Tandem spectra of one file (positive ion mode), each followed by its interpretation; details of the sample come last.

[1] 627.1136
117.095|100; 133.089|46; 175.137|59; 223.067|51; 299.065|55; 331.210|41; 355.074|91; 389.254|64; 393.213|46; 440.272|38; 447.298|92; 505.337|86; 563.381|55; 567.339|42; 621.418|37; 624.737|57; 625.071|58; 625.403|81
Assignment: Likely siloxane background ion. A better scan would help confirm this. Confidence 0.93. Retention time: 9.0 min.

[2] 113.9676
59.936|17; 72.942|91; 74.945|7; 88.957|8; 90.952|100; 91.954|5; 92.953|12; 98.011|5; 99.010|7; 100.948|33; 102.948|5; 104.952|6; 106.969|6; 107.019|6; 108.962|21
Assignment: Likely inorganic or metal-containing ion. Confidence 0.80. Retention time: 12.5 min.

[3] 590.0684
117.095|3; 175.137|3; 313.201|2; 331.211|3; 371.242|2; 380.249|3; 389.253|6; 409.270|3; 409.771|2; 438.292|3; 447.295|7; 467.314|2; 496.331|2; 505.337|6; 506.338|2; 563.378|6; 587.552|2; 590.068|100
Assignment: Likely inorganic or metal-containing ion. A better scan would help confirm this. Confidence 0.77. Retention time: 10.0 min.

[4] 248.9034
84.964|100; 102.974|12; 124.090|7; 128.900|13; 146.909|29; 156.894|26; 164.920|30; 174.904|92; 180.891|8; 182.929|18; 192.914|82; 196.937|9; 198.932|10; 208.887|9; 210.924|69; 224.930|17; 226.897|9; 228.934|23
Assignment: Likely inorganic or metal-containing ion. Confidence 0.80. Retention time: 12.5 min.

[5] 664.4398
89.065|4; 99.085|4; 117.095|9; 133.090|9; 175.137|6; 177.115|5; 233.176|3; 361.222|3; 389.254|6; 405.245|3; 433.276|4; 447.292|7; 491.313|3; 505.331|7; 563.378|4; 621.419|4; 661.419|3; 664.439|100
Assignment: Ion formula probably C30H66NO12S+. This spectrum alone may not be enough to confirm it. Retention time: 9.1 min.

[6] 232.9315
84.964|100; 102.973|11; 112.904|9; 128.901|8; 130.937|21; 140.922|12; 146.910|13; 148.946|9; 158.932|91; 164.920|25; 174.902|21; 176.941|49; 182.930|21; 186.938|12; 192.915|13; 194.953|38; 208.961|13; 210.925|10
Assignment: Likely inorganic or metal-containing ion. Confidence 0.80. Retention time: 12.5 min.

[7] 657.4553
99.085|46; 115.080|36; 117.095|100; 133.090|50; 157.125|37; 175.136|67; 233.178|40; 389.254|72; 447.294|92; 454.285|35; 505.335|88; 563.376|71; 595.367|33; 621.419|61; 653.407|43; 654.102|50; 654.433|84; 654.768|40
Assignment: Ion formula probably C34H66NaO10+. This spectrum alone may not be enough to confirm it. Much of the strong signal is not assigned to this ion. Retention time: 9.6 min.

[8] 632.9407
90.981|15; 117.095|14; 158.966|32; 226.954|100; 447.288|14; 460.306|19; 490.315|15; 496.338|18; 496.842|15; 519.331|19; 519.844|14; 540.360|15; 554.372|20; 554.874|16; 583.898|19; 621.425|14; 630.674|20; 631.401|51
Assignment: Likely inorganic or metal-containing ion. A better scan would help confirm this. Confidence 0.57. Retention time: 11.8 min.

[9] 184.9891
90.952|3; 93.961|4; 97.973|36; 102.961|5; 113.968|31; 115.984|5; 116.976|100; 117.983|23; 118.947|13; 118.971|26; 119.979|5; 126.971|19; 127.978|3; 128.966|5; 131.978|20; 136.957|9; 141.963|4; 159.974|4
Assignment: Likely inorganic or metal-containing ion. Confidence 0.80. Retention time: 12.4 min.

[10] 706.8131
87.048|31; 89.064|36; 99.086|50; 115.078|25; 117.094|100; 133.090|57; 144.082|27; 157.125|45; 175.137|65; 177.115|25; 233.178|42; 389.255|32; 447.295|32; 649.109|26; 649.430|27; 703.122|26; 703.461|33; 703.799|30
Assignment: No annotation. Retention time: 9.0 min.

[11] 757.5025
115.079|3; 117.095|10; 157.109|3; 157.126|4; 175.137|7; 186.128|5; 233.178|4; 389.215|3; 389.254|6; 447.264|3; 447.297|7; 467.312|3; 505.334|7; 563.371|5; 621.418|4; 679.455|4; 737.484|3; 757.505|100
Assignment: Losses from the precursor: C6H6 to 679.455. Retention time: 9.0 min.

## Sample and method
Species: Mus musculus
Acquired on: impact
Study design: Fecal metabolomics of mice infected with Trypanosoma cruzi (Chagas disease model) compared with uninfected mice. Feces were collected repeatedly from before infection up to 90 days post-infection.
Treatment: Trypanosoma cruzi infection (CL+Luc)
Health: Chagas disease (infected)
Latitude and longitude as deposited: 32.84 N, 117.26 W
Material: feces
Time: day 28 post-infection
Method: LC-MS C18 positive ESI, maXis Impact
Extract: 50% methanol
Infection phase: post
Keywords: Chagas, fecal, Trypanosoma cruzi
Accession: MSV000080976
